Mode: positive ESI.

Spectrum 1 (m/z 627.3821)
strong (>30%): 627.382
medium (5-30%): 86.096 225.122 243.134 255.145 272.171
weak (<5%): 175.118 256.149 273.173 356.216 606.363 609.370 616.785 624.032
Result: Mass differences fit H2O to 609.370. Fragments: 272.171 C11H22N5O3+, 255.145 C11H19N4O3+, 225.122 C11H17N2O3+, 86.096 C5H12N+. C28H51N8O8+; most likely C28H50N8O8 as [M+H]+. No structure assigned. tR 3.8 min.

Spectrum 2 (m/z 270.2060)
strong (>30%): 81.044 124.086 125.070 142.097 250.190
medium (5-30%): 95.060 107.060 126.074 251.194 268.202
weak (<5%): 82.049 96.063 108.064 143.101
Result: Unassigned. tR 3.8 min.

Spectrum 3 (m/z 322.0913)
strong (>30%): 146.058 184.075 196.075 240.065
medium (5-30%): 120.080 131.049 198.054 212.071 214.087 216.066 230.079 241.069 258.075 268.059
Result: Mass differences fit 3 H2O to 268.059, CH2O2 + H2O to 258.075, C6H8O6 to 146.058. Ranked ion formulas (unconfirmed): C15H16NO7+ (86% of fragment height). Under C15H16NO7+: assigned ions: 240.065 C14H10NO3+, 196.075 C13H10NO+, 184.075 C12H10NO+, 146.058 C9H8NO+. tR 3.8 min.

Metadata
Source given for the study: food metagenome
Mass spectrometer: maXis
Extract: ethanol
Method: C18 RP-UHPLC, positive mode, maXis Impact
Project: GFOP - Food - Plate8 normalLQ
MassIVE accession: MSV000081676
